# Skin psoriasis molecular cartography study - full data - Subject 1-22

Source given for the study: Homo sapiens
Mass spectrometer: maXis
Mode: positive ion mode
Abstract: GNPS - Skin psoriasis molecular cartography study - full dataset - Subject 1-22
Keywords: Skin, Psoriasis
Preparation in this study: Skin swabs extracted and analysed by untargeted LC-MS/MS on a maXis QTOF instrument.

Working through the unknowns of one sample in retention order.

{"id": 1, "parent_mz": 399.3576, "rt_s": 365, "data": {"296.2943": [100, "C19H38NO+"], "297.2969": 24, "298.2985": 2, "399.3574": [26, "precursor"]}}
Interpretation: [M+H]+ of C23H46N2O3; probably pendecamaine, CCCCCCCCCCCCCCCC(=O)NCCC[N+](C)(C)CC(=O)[O-] or a near isomer.
Possible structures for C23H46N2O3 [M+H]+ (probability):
- pendecamaine, CCCCCCCCCCCCCCCC(=O)NCCC[N+](C)(C)CC(=O)[O-], p=0.80
- other, p=0.20

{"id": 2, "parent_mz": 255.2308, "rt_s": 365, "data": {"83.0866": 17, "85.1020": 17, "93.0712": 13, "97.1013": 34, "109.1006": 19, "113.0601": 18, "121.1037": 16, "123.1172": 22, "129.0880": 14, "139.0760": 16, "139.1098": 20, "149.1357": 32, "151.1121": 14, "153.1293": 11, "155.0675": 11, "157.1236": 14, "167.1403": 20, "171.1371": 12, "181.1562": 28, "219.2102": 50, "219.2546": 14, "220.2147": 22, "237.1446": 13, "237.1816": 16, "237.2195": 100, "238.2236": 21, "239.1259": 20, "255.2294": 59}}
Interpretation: Composition C16H31O2+; not identified further.

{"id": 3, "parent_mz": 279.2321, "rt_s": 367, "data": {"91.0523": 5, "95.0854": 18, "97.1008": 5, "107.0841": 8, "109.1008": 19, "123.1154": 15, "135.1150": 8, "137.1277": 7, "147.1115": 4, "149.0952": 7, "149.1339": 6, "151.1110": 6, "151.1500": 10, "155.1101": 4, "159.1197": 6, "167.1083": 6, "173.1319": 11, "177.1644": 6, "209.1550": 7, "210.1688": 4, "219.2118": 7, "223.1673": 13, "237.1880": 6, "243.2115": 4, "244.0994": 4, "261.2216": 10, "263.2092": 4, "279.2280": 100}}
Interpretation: Precursor loses H2O to 261.2216, 2 H2O to 243.2115, C2H4O2 to 219.2118. Low-mass fragments fit 109.1008 C8H13+, 97.1008 C7H13+, 95.0854 C7H11+. No confident formula. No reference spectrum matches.

{"id": 4, "parent_mz": 163.0750, "rt_s": 370, "data": {"105.0328": [60, "C7H5O+ (C3H6O lost)"], "105.0575": 2, "106.0371": 2, "116.9898": 2, "163.0748": [100, "precursor"]}}
Interpretation: Ion C10H11O2+, likely [M+H]+ of C10H10O2; structure open.
Possible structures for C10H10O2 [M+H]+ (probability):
- Allyl benzoate, C=CCOC(=O)c1ccccc1, p=0.34
- 1-(7-methoxycyclohepta-1,3,4,6-tetraen-1-yl)ethanone, COC1=CC=C=CC=C1C(C)=O, p=0.10
- Benzoylacetone, CC(=O)CC(=O)c1ccccc1, p=0.09
- other, p=0.47

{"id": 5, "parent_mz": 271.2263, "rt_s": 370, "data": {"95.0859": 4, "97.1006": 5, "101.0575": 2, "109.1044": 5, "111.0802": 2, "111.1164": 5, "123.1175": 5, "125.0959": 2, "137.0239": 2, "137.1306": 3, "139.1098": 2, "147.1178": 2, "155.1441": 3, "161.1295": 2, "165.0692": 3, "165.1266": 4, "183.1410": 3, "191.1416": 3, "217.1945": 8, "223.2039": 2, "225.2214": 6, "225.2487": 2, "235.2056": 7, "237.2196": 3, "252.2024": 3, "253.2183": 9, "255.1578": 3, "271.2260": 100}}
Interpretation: Composition C16H31O3+; not identified further.

{"id": 6, "parent_mz": 388.3423, "rt_s": 376, "data": {"101.0608": 1, "107.0834": 1, "109.1095": 1, "114.0903": 1, "119.0858": 1, "132.1010": [25, "C6H14NO2+"], "133.1061": 1, "137.1322": 2, "147.0671": 1, "150.1140": 2, "189.1267": 1, "211.1326": 1, "241.2161": 1, "279.2302": 3, "283.2625": [49, "C18H35O2+"], "284.2638": 6, "313.2186": 1, "333.2443": 1, "341.2388": 1, "353.2702": 6, "355.2455": 1, "369.2711": 2, "371.1590": 1, "371.2926": 1, "373.1563": 1, "386.2109": 1, "388.3425": [100, "precursor"]}}
Interpretation: [M+H]+ of C22H45NO4; a weak lead is 2-[bis(2-hydroxyethyl)amino]ethyl hexadecanoate, CCCCCCCCCCCCCCCC(=O)OCCN(CCO)CCO or something close to it.
Possible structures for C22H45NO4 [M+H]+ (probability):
- 2-[bis(2-hydroxyethyl)amino]ethyl hexadecanoate, CCCCCCCCCCCCCCCC(=O)OCCN(CCO)CCO, p=0.68
- other, p=0.32

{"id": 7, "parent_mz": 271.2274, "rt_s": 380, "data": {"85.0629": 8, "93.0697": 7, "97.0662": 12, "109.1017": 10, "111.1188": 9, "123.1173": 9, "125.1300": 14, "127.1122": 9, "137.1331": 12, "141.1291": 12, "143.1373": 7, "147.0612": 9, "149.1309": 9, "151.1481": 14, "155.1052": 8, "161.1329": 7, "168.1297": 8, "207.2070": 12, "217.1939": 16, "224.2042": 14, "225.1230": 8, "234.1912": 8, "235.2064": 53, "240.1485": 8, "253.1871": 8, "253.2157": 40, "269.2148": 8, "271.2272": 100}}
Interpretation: Ion formula probably C16H31O3+.

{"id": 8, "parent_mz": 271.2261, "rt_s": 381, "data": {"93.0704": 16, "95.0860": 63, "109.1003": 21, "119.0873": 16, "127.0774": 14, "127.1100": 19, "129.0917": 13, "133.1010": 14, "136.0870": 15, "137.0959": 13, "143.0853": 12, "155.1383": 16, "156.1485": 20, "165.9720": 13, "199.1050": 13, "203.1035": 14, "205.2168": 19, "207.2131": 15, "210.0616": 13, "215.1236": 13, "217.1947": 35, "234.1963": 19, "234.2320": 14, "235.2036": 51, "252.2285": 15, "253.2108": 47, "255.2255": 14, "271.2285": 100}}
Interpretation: Ion formula probably C16H31O3+.

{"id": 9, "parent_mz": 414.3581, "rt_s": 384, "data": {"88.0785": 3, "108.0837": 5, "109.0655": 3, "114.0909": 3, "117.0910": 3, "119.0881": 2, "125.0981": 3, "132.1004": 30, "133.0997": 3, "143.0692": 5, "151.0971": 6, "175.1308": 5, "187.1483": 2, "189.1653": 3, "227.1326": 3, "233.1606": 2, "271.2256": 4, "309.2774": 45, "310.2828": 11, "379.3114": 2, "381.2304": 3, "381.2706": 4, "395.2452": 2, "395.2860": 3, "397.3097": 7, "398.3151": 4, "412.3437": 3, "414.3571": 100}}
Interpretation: Ion formula probably C24H48NO4+.

{"id": 10, "parent_mz": 269.2107, "rt_s": 384, "data": {"91.0551": [4, "C7H7+"], "95.0861": [6, "C7H11+"], "97.0651": [24, "C6H9O+"], "109.0995": 16, "113.0571": 9, "119.0843": [7, "C9H11+"], "125.0576": 18, "125.0939": 4, "126.0641": 5, "137.1348": 6, "143.0707": 4, "145.1018": [7, "C11H13+"], "147.1138": 6, "149.0941": 4, "153.1239": 5, "155.1412": 5, "205.1923": 5, "207.2084": 5, "215.2123": 4, "217.1938": 10, "223.2039": [11, "C15H27O+ (CH2O2 lost)"], "233.2290": 7, "235.2036": 6, "251.2000": [100, "C16H27O2+ (H2O lost)"], "252.2050": 19, "253.2091": 6, "253.2352": 6, "269.2095": [13, "precursor"]}}
Interpretation: Ion C16H29O3+, likely [M+H]+ of C16H28O3; structure open.

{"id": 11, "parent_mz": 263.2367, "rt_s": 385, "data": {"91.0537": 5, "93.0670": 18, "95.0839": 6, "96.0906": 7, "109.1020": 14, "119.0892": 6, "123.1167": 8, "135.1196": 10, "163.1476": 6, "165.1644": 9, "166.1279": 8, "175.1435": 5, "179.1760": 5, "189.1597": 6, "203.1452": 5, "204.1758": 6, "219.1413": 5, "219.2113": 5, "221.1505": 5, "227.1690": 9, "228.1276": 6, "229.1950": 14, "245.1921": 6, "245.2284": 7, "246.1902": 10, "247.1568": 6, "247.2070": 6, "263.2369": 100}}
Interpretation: Composition C18H31O+; not identified further.

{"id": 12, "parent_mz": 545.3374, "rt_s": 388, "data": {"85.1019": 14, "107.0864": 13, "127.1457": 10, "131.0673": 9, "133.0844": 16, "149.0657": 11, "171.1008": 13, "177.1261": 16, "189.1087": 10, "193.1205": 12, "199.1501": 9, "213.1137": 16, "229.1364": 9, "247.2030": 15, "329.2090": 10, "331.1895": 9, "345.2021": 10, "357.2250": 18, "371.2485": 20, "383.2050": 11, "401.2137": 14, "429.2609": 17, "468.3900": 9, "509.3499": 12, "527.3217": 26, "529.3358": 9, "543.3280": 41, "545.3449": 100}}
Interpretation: Low-mass fragments fit 107.0864 C8H11+, 85.1019 C6H13+. No confident formula. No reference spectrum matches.

{"id": 13, "parent_mz": 297.2420, "rt_s": 410, "data": {"93.0684": 6, "95.0838": 6, "97.1018": [6, "C7H13+"], "107.0880": 6, "109.1021": [5, "C8H13+"], "111.1147": 8, "121.0980": 6, "123.1198": 5, "135.1138": 12, "137.1331": [9, "C10H17+"], "141.1275": [4, "C9H17O+"], "149.0922": 5, "153.1238": 11, "153.1630": [5, "C11H21+"], "159.1151": 7, "165.1653": 6, "169.1229": [7, "C10H17O2+"], "181.1582": [4, "C12H21O+"], "183.1382": [33, "C11H19O2+"], "233.2260": [52, "C17H29+ (CH2O2 + H2O lost)"], "234.2293": 11, "243.2085": 19, "251.2385": [33, "C17H31O+ (CH2O2 lost)"], "261.2175": 26, "263.2376": 9, "279.2321": [100, "C18H31O2+ (H2O lost)"], "280.2356": 23, "297.2419": [15, "precursor"]}}
Interpretation: Ion C18H33O3+, likely [M+H]+ of C18H32O3; structure open.

{"id": 14, "parent_mz": 333.2995, "rt_s": 439, "data": {"89.0594": 51, "108.0690": 4, "109.1011": [8, "C8H13+"], "109.1411": 4, "117.0570": 5, "121.1004": [7, "C9H13+"], "123.1201": 6, "133.0858": 25, "135.1171": 4, "149.0587": 100, "151.0951": [98, "C6H15O4+"], "152.1007": 9, "152.1397": 4, "183.2126": 6, "184.1708": 4, "203.1786": 4, "217.1877": 4, "255.1253": 5, "297.2588": 6, "298.2274": 4, "313.2783": 4, "314.2800": 8, "315.2781": 6, "316.2711": 4, "331.2072": 48, "331.2595": 10, "331.2990": 9, "333.2976": [25, "precursor"]}}
Interpretation: Ion C19H41O4+, likely [M+H]+ of C19H40O4; structure open.
Possible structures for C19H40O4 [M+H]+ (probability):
- 2-[2-(2-tridecoxyethoxy)ethoxy]ethanol, CCCCCCCCCCCCCOCCOCCOCCO, p=0.38
- 2-[2-(2-tridecan-5-yloxyethoxy)ethoxy]ethanol, CCCCCCCCC(CCCC)OCCOCCOCCO, p=0.04
- 2-[2-(2-tridecan-6-yloxyethoxy)ethoxy]ethanol, CCCCCCCC(CCCCC)OCCOCCOCCO, p=0.04
- 1-[2-[2-(2-hexoxyethoxy)ethoxy]ethoxy]heptane, CCCCCCCOCCOCCOCCOCCCCCC, p=0.03
- other, p=0.51

{"id": 15, "parent_mz": 408.3685, "rt_s": 456, "data": {"89.0593": 5, "133.0863": 8, "177.1121": 4, "195.1226": [21, "C8H19O5+"], "391.3417": [100, "C22H47O5+ (NH3 lost)"], "392.3446": 24, "393.3478": 3, "408.3706": [3, "precursor"]}}
Interpretation: [M+NH4]+ of C22H46O5; a weak lead is 2-[2-[2-(2-tetradecoxyethoxy)ethoxy]ethoxy]ethanol, CCCCCCCCCCCCCCOCCOCCOCCOCCO or something close to it.
Possible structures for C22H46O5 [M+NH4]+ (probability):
- 2-[2-[2-(2-tetradecoxyethoxy)ethoxy]ethoxy]ethanol, CCCCCCCCCCCCCCOCCOCCOCCOCCO, p=0.62
- other, p=0.38

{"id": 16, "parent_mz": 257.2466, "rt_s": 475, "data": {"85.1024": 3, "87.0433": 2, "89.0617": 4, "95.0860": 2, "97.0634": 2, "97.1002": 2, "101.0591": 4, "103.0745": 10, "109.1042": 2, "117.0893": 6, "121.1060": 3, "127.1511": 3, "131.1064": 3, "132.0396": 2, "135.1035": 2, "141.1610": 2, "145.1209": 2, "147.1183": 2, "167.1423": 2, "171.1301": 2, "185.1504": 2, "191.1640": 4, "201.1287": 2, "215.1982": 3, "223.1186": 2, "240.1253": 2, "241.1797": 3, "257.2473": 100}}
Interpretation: Composition C16H33O2+; not identified further.

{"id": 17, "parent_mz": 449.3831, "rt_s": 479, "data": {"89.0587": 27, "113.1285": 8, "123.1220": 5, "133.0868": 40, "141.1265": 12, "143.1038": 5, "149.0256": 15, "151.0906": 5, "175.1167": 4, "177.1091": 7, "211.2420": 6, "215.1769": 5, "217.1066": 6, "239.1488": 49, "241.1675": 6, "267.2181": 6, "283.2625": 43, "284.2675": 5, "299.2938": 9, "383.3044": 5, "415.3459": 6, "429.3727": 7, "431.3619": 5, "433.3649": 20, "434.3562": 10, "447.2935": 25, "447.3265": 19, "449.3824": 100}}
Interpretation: Ion C25H53O6+, likely [M+H]+ of C25H52O6; structure open.

{"id": 18, "parent_mz": 464.3954, "rt_s": 510, "data": {"87.0441": [100, "C4H7O2+"], "88.0478": 10, "89.0599": 5, "121.1014": [4, "C9H13+"], "131.0669": 4, "133.0859": 8, "157.1231": [5, "C9H17O2+"], "163.1441": 4, "195.1280": 5, "219.1219": [7, "C10H19O5+"], "237.1338": [19, "C10H21O6+"], "239.2329": 4, "283.2713": 4, "311.2926": 4, "361.3336": 6, "423.3208": 10, "424.3178": 4, "445.3908": 26, "446.3904": 11, "447.3682": [32, "C25H51O6+ (NH3 lost)"], "447.4362": 4, "448.3703": 16, "449.3938": 6, "461.3957": 4, "462.3091": 5, "462.3419": 6, "462.4128": 4, "464.3957": [80, "precursor"]}}
Interpretation: Ion formula probably C25H54NO6+.

{"id": 19, "parent_mz": 429.3721, "rt_s": 541, "data": {"95.0850": [2, "C7H11+"], "97.1010": [1, "C7H13+"], "109.1023": [2, "C8H13+"], "139.1459": 1, "147.1167": [2, "C11H15+"], "157.1007": [1, "C12H13+"], "161.0971": [1, "C11H13O+"], "175.1087": 2, "177.1265": [1, "C12H17O+"], "185.1307": 1, "187.1124": [1, "C13H15O+"], "187.1504": 1, "203.1776": 1, "226.9445": 1, "229.1571": [1, "C16H21O+"], "235.2452": 1, "241.1861": 1, "253.1966": 1, "303.2707": 1, "329.2418": 1, "383.3655": [1, "C28H47+ (CH2O2 lost)"], "384.3378": [1, "C27H44O+•"], "393.3535": [3, "C29H45+ (2 H2O lost)"], "411.3615": [8, "C29H47O+ (H2O lost)"], "412.3653": 4, "427.3062": 2, "427.3608": 2, "429.3726": [100, "precursor"]}}
Interpretation: Ion C29H49O2+, likely [M+H]+ of C29H48O2; structure open.
Possible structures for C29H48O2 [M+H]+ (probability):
- CCC(CCC(C)C1CCC2C3C(=O)C=C4CC(O)CCC4(C)C3CCC12C)C(C)C, p=0.33
- 1alpha-Hydroxyvitamin D5, C=C1C(=CC=C2CCCC3(C)C2CCC3C(C)CCC(CC)C(C)C)CC(O)CC1O, p=0.11
- CCC(CCC(C)C1CCC2C3C(C=O)=C4CC(O)CCC4(C)C3CCC12C)C(C)C, p=0.06
- Stigmastane-3,6-dione, CCC(CCC(C)C1CCC2C3CC(=O)C4CC(=O)CCC4(C)C3CCC12C)C(C)C, p=0.06
- 1alpha-hydroxy-26,27-dimethylvitamin D3, C=C1C(=CC=C2CCCC3(C)C2CCC3C(C)CCCC(CC)CC)CC(O)CC1O, p=0.03
- other, p=0.41

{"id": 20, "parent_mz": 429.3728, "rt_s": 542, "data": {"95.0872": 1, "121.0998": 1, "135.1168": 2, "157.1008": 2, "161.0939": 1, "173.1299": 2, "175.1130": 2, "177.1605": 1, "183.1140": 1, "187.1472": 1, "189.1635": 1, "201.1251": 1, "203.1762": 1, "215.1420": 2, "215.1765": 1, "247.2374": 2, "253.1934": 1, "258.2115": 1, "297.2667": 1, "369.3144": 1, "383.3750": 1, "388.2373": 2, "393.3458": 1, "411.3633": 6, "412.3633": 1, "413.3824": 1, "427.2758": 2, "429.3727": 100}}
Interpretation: Ion formula probably C29H49O2+.
